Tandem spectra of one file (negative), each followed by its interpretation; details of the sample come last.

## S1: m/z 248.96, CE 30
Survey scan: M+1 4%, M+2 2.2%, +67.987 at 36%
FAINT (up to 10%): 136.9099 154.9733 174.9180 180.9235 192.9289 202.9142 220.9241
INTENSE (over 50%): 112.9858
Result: Likely inorganic or metal-containing ion. Elutes at 400 s.

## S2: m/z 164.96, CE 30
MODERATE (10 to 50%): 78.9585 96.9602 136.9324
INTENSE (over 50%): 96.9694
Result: Likely inorganic or metal-containing ion. Elutes at 400 s.

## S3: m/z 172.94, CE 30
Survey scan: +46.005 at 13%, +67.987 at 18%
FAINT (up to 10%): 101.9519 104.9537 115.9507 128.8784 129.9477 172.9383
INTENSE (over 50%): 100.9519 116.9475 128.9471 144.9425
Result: Likely inorganic or metal-containing ion. Elutes at 401 s.

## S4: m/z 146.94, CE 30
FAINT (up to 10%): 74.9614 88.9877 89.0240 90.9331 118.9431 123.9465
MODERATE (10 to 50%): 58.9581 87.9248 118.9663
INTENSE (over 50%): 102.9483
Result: Likely inorganic or metal-containing ion. Elutes at 401 s.

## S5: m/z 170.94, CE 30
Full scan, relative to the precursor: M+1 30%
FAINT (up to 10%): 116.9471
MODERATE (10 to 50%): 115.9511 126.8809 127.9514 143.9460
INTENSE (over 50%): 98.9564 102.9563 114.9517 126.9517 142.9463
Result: Likely inorganic or metal-containing ion. Elutes at 403 s.

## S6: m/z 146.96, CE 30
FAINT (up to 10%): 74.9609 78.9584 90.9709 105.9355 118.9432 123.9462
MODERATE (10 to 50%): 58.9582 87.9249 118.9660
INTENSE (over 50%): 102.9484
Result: Likely inorganic or metal-containing ion. The spectrum may be mixed. Elutes at 403 s.

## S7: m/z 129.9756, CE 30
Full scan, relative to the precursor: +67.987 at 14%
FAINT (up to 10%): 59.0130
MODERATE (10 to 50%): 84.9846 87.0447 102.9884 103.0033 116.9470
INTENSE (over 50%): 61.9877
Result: Likely inorganic or metal-containing ion. Elutes at 404 s.

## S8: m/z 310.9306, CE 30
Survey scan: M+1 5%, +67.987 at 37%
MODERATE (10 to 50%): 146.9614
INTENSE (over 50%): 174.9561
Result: Likely inorganic or metal-containing ion. Elutes at 405 s.

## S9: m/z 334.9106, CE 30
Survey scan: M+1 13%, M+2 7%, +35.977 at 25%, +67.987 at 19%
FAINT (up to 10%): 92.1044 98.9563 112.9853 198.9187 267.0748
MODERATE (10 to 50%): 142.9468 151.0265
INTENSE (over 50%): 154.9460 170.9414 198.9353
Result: Likely inorganic or metal-containing ion. Elutes at 405 s.

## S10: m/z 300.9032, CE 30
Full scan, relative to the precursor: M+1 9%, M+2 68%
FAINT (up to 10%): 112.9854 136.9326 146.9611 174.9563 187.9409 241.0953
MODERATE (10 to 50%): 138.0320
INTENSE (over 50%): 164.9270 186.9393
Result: Likely inorganic or metal-containing ion. Elutes at 405 s.

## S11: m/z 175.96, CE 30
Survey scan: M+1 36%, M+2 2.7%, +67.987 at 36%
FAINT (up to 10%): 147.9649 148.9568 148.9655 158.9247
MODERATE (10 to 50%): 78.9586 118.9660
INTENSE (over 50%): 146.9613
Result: Likely inorganic or metal-containing ion. Elutes at 405 s.

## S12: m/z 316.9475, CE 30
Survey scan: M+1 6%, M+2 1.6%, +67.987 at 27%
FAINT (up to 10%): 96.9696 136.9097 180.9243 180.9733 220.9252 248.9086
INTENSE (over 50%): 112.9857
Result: Likely inorganic or metal-containing ion. Elutes at 406 s.

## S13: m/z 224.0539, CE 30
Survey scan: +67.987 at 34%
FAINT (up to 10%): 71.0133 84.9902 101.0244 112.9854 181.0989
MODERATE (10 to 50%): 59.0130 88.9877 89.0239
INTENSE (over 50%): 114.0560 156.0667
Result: Small ions: 156.0667 C7H10NO3-, 114.0560 C5H8NO2-, 89.0239 C3H5O3-, 71.0133 C3H3O2-. Often a marker: 89.0239 (lactate); isomers are possible. No confident formula. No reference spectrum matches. Elutes at 406 s.

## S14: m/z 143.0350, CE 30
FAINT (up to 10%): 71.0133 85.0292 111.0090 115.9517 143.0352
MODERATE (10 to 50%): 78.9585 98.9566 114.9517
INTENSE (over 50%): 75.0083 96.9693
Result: Small ions: 111.0090 C5H3O3-, 75.0083 C2H3O3-. No confident formula. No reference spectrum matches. Elutes at 406 s.

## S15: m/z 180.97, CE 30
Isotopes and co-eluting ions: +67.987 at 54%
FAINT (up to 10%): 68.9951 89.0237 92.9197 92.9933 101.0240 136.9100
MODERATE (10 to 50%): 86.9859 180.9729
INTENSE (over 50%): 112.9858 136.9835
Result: Likely inorganic or metal-containing ion. Elutes at 407 s.

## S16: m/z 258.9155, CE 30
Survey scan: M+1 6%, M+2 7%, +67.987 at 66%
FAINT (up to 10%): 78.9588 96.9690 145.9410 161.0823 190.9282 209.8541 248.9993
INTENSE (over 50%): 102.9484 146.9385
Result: Likely inorganic or metal-containing ion. Elutes at 407 s.

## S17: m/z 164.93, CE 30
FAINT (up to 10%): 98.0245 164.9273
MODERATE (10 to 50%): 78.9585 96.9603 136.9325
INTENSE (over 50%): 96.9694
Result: Likely inorganic or metal-containing ion. Elutes at 407 s.

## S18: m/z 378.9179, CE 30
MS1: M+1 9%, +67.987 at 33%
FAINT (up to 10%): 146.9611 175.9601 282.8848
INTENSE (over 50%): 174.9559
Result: Likely inorganic or metal-containing ion. Elutes at 408 s.

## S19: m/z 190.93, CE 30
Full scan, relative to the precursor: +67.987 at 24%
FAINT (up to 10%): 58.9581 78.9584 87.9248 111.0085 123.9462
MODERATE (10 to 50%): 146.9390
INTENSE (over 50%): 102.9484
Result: Likely inorganic or metal-containing ion. Elutes at 408 s.

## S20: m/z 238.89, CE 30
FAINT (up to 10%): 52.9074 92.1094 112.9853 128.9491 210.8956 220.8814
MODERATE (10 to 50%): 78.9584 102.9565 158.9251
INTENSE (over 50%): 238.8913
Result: Likely inorganic or metal-containing ion. Elutes at 409 s.

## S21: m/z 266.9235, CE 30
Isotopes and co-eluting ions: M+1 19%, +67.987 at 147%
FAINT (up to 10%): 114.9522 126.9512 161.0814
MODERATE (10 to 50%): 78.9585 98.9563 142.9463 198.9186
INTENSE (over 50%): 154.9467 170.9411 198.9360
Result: Likely inorganic or metal-containing ion. Elutes at 409 s.

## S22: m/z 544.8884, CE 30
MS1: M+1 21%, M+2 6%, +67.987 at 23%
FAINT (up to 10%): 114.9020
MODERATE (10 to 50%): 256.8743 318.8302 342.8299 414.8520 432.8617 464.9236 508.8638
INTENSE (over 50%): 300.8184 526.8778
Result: Likely inorganic or metal-containing ion. Elutes at 409 s.

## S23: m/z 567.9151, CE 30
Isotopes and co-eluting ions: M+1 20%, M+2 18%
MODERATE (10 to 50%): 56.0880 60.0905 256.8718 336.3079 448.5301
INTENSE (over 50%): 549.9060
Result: Likely inorganic or metal-containing ion. Elutes at 410 s.

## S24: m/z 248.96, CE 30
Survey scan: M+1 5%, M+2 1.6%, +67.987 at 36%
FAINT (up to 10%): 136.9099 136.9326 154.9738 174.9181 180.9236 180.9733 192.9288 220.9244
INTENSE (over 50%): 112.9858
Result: Likely inorganic or metal-containing ion. Elutes at 411 s.

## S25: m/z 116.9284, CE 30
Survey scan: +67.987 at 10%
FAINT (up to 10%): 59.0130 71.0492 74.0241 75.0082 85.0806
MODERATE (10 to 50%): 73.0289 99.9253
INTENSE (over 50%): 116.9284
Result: No confident formula. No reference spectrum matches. Elutes at 412 s.

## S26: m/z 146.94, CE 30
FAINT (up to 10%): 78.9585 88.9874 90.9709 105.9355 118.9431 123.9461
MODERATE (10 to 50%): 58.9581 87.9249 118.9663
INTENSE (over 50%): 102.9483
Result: Likely inorganic or metal-containing ion. Elutes at 412 s.

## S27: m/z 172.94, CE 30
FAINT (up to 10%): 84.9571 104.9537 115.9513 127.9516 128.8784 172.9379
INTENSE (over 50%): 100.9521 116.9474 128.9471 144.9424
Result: Likely inorganic or metal-containing ion. Elutes at 412 s.

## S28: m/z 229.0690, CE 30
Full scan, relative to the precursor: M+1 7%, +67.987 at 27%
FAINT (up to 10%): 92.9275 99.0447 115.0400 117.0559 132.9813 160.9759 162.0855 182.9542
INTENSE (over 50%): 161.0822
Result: Small ions: 161.0822 C7H13O4-, 117.0559 C5H9O3-. No confident formula. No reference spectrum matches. Elutes at 412 s.

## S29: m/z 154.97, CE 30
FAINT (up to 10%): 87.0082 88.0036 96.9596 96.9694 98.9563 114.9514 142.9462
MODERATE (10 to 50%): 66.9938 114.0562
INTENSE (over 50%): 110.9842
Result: Likely inorganic or metal-containing ion. Elutes at 412 s.

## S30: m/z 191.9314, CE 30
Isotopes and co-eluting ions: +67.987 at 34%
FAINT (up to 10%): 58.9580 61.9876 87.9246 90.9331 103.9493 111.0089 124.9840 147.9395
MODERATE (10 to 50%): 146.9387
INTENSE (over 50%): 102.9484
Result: Likely inorganic or metal-containing ion. Elutes at 412 s.

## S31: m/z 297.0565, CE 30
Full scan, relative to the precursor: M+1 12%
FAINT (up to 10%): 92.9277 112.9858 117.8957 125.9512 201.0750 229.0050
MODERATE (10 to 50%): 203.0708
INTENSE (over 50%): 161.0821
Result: No confident formula. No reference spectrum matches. Elutes at 413 s.

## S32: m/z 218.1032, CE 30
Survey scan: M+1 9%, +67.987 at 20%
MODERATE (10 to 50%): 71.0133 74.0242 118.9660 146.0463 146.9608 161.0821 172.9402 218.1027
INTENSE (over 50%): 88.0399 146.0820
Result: Small ions: 161.0821 C7H13O4-, 146.0820 C6H12NO3-, 88.0399 C3H6NO2-, 74.0242 C2H4NO2-, 71.0133 C3H3O2-. No confident formula. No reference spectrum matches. Elutes at 414 s.

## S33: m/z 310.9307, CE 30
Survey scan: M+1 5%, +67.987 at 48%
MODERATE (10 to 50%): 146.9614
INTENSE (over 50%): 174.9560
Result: Likely inorganic or metal-containing ion. Elutes at 415 s.

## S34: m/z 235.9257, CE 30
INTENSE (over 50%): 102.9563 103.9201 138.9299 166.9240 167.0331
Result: Likely inorganic or metal-containing ion. Elutes at 415 s.

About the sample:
Sample origin: Zea mays
Mass spectrometer: Thermo Q Exactive Orbitrap
Material: Maize kernel
Method: negative mode
Time: 16 days after pollination
Treatment: control temperature (normal day / normal night)
Run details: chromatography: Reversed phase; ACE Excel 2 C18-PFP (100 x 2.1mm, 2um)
Dataset: 2014 Biotron Experiment Metabolites
